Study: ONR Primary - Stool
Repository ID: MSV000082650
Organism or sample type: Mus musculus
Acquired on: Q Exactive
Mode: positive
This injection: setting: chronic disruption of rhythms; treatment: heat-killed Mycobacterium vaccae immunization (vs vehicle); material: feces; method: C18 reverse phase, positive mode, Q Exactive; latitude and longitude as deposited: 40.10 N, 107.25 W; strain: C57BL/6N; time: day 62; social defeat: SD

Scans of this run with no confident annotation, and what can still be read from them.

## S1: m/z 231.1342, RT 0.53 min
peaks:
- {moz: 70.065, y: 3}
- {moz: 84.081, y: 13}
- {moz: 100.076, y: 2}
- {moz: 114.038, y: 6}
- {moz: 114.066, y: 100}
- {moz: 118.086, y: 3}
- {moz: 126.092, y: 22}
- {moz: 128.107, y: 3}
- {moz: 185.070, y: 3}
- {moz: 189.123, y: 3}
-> Best ion formula, uncertain: C10H19N2O4+.

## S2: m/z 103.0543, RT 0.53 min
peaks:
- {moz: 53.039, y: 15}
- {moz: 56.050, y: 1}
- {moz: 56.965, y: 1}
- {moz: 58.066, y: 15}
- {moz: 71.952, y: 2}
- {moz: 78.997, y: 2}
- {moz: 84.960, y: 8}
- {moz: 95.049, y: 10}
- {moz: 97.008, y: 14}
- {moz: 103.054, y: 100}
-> Composition C8H7+; not identified further. This scan alone may not settle the call.

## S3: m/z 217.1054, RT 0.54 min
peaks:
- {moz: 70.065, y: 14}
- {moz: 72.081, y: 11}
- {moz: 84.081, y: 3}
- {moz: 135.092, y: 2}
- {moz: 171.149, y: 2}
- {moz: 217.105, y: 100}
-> Small ions: 135.092 C8H11N2+, 84.081 C5H10N+, 72.081 C4H10N+, 70.065 C4H8N+. Possible markers: 84.081 (lysine or pipecolate immonium), 70.065 (proline immonium).

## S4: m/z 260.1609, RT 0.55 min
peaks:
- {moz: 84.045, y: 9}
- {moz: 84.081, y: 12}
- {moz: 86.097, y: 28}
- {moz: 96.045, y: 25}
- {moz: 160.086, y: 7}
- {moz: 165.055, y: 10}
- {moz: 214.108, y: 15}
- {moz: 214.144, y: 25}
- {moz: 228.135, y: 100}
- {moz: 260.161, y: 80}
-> C11H22N3O4+; most likely C11H21N3O4 as [M+H]+. No structure assigned. Likely class: Carboxylic acids and derivatives. This scan alone may not settle the call. (p = 0.89).
Peaks: 84.045 = C4H6NO+ loss of C7H16N2O3; 84.081 = C5H10N+ loss of C6H12N2O4; 86.097 = C5H12N+ loss of C6H10N2O4; 96.045 = C5H6NO+ loss of C6H16N2O3; 160.086 = C9H10N3+ loss of C2H12O4; 214.108 = C10H16NO4+ loss of CH6N2; 228.135 = C10H18N3O3+ loss of CH4O; 260.161 = C11H22N3O4+ (precursor)

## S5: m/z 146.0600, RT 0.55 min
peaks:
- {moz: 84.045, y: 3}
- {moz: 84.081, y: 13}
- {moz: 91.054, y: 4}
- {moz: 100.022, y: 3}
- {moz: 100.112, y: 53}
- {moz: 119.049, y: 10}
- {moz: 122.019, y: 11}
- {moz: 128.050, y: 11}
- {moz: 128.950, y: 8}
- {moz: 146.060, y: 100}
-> Composition C9H8NO+; not identified further.

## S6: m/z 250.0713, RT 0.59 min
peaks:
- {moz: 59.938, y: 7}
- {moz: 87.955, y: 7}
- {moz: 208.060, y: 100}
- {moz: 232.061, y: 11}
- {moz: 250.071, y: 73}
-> C12H12NO5+; most likely C12H11NO5 as [M+H]+. No structure assigned. (p = 0.76).
Peaks: 208.060 = C10H10NO4+ loss of C2H2O; 232.061 = C12H10NO4+ loss of H2O; 250.071 = C12H12NO5+ (precursor)
Candidates for C12H11NO5 [M+H]+, with the chance of each: N-(7-hydroxy-8-methoxy-2-oxochromen-3-yl)acetamide, COc1c(O)ccc2cc(NC(C)=O)c(=O)oc12 0.11; (7-hydroxy-4-methoxy-2-oxo-1H-quinolin-3-yl) acetate, COc1c(OC(C)=O)c(=O)[nH]c2cc(O)ccc12 0.05; (7-methoxy-2-methyl-4-oxo-3,1-benzoxazin-6-yl) acetate, COc1cc2nc(C)oc(=O)c2cc1OC(C)=O 0.04; something else 0.80

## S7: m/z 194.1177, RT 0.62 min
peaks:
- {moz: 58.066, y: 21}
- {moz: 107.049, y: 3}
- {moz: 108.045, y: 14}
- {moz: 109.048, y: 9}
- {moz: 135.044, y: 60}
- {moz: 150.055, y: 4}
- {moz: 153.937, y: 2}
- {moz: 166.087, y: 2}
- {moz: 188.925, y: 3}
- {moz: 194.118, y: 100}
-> [M]+ of C11H16NO2; best candidate, uncertain: (4-carboxyphenyl)methyl-trimethylazanium, C[N+](C)(C)Cc1ccc(C(=O)O)cc1. (p = 0.55).
Peaks: 58.066 = C3H8N+ loss of C8H8O2; 107.049 = C7H7O+ loss of C4H9NO; 108.045 = C6H6NO+ loss of C5H10O; 135.044 = C8H7O2+ loss of C3H9N; 150.055 = C8H8NO2+ loss of C3H8; 194.118 = C11H16NO2+ (precursor)
Candidates for C11H16NO2 [M]+, with the chance of each: (4-carboxyphenyl)methyl-trimethylazanium, C[N+](C)(C)Cc1ccc(C(=O)O)cc1 0.55; (3-carboxyphenyl)methyl-trimethylazanium, C[N+](C)(C)Cc1cccc(C(=O)O)c1 0.06; something else 0.39

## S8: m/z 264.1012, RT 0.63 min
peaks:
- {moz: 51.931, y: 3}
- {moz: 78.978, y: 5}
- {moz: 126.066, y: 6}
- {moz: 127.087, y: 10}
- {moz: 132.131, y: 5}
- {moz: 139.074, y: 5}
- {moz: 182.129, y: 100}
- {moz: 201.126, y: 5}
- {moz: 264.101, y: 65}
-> Small ions: 127.087 C6H11N2O+, 126.066 C5H8N3O+. Candidate ion formulas, none certain: C9H18N3O4S+ 0.43.

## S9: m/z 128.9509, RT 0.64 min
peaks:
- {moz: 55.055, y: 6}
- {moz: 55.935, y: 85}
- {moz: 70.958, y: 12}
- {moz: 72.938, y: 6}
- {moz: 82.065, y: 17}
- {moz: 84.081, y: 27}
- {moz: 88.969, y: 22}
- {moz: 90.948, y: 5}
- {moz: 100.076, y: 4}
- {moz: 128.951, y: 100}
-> Reads as inorganic or metal-containing ion. (p = 0.80)

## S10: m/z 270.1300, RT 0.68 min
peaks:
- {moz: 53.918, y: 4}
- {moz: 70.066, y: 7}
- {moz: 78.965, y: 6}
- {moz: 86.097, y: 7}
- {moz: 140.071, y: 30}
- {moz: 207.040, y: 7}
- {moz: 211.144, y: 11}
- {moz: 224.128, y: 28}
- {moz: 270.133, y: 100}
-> Small ions: 86.097 C5H12N+, 70.066 C4H8N+. Possible markers: 86.097 (leucine or isoleucine immonium), 70.066 (proline immonium).

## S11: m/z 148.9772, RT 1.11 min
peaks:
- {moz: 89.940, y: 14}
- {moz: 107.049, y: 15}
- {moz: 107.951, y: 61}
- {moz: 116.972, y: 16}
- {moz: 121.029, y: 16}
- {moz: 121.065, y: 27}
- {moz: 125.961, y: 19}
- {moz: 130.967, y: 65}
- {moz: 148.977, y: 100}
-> Reads as inorganic or metal-containing ion. (p = 0.80)

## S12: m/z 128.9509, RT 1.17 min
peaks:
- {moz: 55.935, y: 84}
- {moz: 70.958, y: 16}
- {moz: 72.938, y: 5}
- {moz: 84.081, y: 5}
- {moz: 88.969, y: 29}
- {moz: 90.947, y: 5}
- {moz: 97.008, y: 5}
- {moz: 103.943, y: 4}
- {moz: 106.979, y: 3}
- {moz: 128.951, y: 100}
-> Reads as inorganic or metal-containing ion. (p = 0.80)

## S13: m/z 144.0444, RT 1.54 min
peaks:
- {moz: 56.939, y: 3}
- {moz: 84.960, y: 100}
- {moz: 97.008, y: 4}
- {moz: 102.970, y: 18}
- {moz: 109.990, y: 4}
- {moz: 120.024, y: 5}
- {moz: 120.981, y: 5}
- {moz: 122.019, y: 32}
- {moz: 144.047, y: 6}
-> Best ion formula, uncertain: C9H6NO+. This scan alone may not settle the call. Much of the strong signal is not assigned to this ion.

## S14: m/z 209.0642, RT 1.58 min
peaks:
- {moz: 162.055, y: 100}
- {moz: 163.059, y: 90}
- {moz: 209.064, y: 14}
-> Composition C10H10NO4+; not identified further. The selected precursor is its M+1 isotope peak. (p = 0.94)

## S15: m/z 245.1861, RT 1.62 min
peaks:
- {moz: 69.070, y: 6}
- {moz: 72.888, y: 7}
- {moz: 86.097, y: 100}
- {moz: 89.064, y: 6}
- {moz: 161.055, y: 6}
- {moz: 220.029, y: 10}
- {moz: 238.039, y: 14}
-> C12H25N2O3+; most likely C12H24N2O3 as [M+H]+. No structure assigned. Likely class: Carboxylic acids and derivatives. (p = 0.82).
Peaks: 69.070 = C5H9+ loss of C7H16N2O3; 86.097 = C5H12N+ loss of C7H13NO3
Candidates for C12H24N2O3 [M+H]+, with the chance of each: H-Leu-Ile-OH, CCC(C)C(NC(=O)C(N)CC(C)C)C(=O)O 0.16; Leucylleucine, CC(C)CC(N)C(=O)NC(CC(C)C)C(=O)O 0.06; H-Ile-Leu-OH, CCC(C)C(N)C(=O)NC(CC(C)C)C(=O)O 0.05; something else 0.73

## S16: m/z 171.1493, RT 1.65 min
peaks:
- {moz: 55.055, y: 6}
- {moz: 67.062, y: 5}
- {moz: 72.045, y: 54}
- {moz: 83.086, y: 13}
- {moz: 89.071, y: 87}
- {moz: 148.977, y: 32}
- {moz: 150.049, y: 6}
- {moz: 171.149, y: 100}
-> C9H19N2O+; most likely C9H18N2O as [M+H]+. No structure assigned. (p = 0.89).
Peaks: 55.055 = C4H7+ loss of C5H12N2O; 72.045 = C3H6NO+ loss of C6H13N; 83.086 = C6H11+ loss of C3H8N2O; 89.071 = C3H9N2O+ loss of C6H10; 171.149 = C9H19N2O+ (precursor)
Candidates for C9H18N2O [M+H]+, with the chance of each: 3-Cyclohexyl-1,1-dimethylurea, CN(C)C(=O)NC1CCCCC1 0.28; something else 0.72

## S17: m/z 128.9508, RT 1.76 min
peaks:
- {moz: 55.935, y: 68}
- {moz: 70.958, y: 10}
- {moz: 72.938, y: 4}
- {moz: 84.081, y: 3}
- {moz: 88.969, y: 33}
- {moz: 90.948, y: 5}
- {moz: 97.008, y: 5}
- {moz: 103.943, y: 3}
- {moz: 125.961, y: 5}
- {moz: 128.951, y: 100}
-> Reads as inorganic or metal-containing ion. (p = 0.80)

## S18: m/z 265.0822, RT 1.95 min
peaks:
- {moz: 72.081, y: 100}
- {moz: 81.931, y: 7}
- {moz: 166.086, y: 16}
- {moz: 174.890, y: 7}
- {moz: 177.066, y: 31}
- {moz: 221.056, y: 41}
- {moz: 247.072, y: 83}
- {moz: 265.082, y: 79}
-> Best ion formula, uncertain: C12H13N2O5+. (p = 0.64).
Peaks: 166.086 = C9H12NO2+ loss of C3HNO3; 177.066 = C9H9N2O2+ loss of C3H4O3; 221.056 = C10H9N2O4+ loss of C2H4O; 247.072 = C12H11N2O4+ loss of H2O; 265.082 = C12H13N2O5+ (precursor)

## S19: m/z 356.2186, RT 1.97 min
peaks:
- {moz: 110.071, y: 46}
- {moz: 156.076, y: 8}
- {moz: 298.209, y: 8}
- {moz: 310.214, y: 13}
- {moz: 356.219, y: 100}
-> C17H30N3O5+; most likely C17H29N3O5 as [M+H]+. No structure assigned. Likely class: Carboxylic acids and derivatives. (p = 0.70).
Peaks: 110.071 = C5H8N3+; 156.076 = C6H10N3O2+; 310.214 = C16H28N3O3+ loss of CH2O2; 356.219 = C17H30N3O5+ (precursor)
Candidates for C17H29N3O5 [M+H]+, with the chance of each: N(alpha)-acetyl-N(tele)-(1,4-dihydroxynonan-3-yl)-histidine, CCCCCC(O)C(CCO)n1cnc(CC(NC(C)=O)C(=O)O)c1 0.12; COC(CCCCCCCC(=O)NC(Cc1cnc[nH]1)C(=O)O)OC (in silico) 0.06; something else 0.82

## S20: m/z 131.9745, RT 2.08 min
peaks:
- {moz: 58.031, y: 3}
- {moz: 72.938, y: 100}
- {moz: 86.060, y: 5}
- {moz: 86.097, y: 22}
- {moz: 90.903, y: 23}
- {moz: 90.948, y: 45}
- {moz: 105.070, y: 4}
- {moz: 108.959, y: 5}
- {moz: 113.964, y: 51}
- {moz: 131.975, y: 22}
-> Likely iron adduct ion: FeC2H6NO2+. (p = 0.97)

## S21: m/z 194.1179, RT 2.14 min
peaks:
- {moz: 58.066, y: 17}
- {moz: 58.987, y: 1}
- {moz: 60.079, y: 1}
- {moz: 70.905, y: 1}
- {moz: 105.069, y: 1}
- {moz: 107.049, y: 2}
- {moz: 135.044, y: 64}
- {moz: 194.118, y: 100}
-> [M]+ of C11H16NO2; best candidate, uncertain: (4-carboxyphenyl)methyl-trimethylazanium, C[N+](C)(C)Cc1ccc(C(=O)O)cc1. (p = 0.58).
Peaks: 58.066 = C3H8N+ loss of C8H8O2; 135.044 = C8H7O2+ loss of C3H9N; 194.118 = C11H16NO2+ (precursor)
Candidates for C11H16NO2 [M]+, with the chance of each: (4-carboxyphenyl)methyl-trimethylazanium, C[N+](C)(C)Cc1ccc(C(=O)O)cc1 0.58; (3-carboxyphenyl)methyl-trimethylazanium, C[N+](C)(C)Cc1cccc(C(=O)O)c1 0.06; something else 0.36

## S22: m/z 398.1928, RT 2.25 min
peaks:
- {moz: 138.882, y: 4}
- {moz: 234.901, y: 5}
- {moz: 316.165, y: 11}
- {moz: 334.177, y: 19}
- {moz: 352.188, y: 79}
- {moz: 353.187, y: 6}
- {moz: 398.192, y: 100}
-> Losses from the precursor: CH2O2 to 352.188, CH2O2 + H2O to 334.177. Candidate ion formulas, none certain: C18H28N3O7+ 0.59. Top candidate: [M+H]+ of C18H27N3O7. Under C18H28N3O7+: fragment formulas: 352.188 C17H26N3O5+, 334.177 C17H24N3O4+, 316.165 C17H22N3O3+.

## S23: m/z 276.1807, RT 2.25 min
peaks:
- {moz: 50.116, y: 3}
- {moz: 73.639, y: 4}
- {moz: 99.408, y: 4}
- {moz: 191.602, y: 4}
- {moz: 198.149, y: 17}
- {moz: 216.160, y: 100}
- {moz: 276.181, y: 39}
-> C13H26NO5+; most likely C13H25NO5 as [M+H]+. No structure assigned. (p = 0.96).
Peaks: 198.149 = C11H20NO2+ loss of C2H6O3; 216.160 = C11H22NO3+ loss of C2H4O2; 276.181 = C13H26NO5+ (precursor)

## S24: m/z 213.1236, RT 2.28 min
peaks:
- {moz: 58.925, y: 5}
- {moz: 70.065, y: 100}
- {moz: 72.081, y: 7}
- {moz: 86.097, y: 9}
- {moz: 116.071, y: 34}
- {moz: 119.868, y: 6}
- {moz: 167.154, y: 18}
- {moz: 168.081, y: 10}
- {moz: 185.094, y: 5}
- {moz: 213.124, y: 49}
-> [M+H]+ of C10H16N2O3; a weak lead is Pro-Pro, O=C(O)C1CCCN1C(=O)C1CCCN1 or something close to it. Likely class: Carboxylic acids and derivatives. (p = 0.58).
Peaks: 70.065 = C4H8N+ loss of C6H9NO3; 72.081 = C4H10N+ loss of C6H7NO3; 86.097 = C5H12N+ loss of C5H5NO3; 116.071 = C5H10NO2+ loss of C5H7NO; 213.124 = C10H17N2O3+ (precursor)
Candidates for C10H16N2O3 [M+H]+, with the chance of each: Pro-Pro, O=C(O)C1CCCN1C(=O)C1CCCN1 0.58; something else 0.42

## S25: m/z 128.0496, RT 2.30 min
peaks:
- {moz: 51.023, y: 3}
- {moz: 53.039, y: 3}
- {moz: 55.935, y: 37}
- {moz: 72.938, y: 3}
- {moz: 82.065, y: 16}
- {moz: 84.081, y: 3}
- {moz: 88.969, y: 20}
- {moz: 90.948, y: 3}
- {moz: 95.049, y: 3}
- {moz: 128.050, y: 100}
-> Composition C9H6N+; not identified further. Another ion of the same compound would help confirm this.

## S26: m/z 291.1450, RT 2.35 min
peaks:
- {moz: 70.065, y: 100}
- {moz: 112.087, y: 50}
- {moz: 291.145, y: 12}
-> Best ion formula, uncertain: C14H19N4O3+. This scan alone may not settle the call. (p = 0.70).
Peaks: 70.065 = C4H8N+; 112.087 = C5H10N3+ loss of C9H9NO3; 291.145 = C14H19N4O3+ (precursor)

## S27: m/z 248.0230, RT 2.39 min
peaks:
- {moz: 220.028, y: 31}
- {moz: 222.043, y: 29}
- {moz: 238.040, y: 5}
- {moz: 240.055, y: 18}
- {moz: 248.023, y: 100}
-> Reads as metal adduct ion. (p = 0.59)

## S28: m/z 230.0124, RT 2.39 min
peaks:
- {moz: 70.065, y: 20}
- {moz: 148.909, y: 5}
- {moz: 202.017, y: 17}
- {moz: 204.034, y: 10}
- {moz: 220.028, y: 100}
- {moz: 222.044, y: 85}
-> Losses from the precursor: CO to 202.017.

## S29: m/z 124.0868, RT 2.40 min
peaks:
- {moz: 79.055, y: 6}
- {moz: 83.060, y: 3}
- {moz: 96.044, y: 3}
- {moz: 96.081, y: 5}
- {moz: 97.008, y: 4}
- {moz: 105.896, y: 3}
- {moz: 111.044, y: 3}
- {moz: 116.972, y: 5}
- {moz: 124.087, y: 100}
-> Composition C6H10N3+; not identified further.

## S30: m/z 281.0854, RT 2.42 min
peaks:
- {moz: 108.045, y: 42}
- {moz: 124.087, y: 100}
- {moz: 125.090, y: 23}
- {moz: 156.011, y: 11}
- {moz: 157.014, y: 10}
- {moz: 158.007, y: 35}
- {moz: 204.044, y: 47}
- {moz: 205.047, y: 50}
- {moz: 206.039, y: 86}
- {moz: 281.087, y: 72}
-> Small ions: 124.087 C6H10N3+.

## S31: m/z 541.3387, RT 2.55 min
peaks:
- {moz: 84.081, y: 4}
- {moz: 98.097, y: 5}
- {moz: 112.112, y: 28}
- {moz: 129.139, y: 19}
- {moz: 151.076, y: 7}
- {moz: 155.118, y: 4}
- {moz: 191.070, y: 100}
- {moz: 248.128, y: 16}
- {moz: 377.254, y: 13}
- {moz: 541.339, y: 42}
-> C30H45N4O5+; most likely C30H44N4O5 as [M+H]+. No structure assigned. (p = 0.89).
Peaks: 98.097 = C6H12N+; 112.112 = C7H14N+; 129.139 = C7H17N2+; 151.076 = C9H11O2+; 155.118 = C8H15N2O+; 191.070 = C11H11O3+; 248.128 = C14H18NO3+; 377.254 = C20H33N4O3+ loss of C10H12O2; 541.339 = C30H45N4O5+ (precursor)

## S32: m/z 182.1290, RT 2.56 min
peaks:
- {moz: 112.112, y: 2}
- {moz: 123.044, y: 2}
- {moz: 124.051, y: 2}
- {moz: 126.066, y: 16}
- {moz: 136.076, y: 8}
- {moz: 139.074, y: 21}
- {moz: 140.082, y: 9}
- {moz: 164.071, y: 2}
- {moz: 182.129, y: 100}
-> C9H16N3O+; most likely C9H15N3O as [M+H]+. No structure assigned. (p = 0.88).
Peaks: 112.112 = C7H14N+ loss of C2H2N2O; 124.051 = C5H6N3O+ loss of C4H10; 126.066 = C5H8N3O+ loss of C4H8; 136.076 = C8H10NO+ loss of CH6N2; 139.074 = C6H9N3O+•; 140.082 = C6H10N3O+ loss of C3H6; 182.129 = C9H16N3O+ (precursor)

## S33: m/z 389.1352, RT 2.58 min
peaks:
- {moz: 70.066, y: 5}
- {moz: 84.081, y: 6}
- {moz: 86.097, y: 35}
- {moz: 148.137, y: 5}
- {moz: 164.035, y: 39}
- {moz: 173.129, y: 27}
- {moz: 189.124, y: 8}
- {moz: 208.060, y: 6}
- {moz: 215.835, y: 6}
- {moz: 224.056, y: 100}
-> C19H21N2O7+; most likely C19H20N2O7 as [M+H]+. No structure assigned. Likely class: Carboxylic acids and derivatives. This scan alone may not settle the call. (p = 0.86).
Peaks: 70.066 = C4H8N+; 84.081 = C5H10N+; 86.097 = C5H12N+; 164.035 = C8H6NO3+; 224.056 = C10H10NO5+ loss of C9H11NO2

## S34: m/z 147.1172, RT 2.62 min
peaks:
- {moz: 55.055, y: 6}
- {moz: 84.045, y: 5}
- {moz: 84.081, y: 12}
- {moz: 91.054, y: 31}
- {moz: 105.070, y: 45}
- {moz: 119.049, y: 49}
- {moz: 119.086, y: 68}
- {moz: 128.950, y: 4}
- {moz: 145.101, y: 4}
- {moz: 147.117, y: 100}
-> Losses from the precursor: C2H4 to 119.086, C3H6 to 105.070, C4H8 to 91.054. Small ions: 145.101 C11H13+, 119.086 C9H11+, 105.070 C8H9+, 91.054 C7H7+, 55.055 C4H7+. Possible markers: 91.054 (benzyl or tropylium).
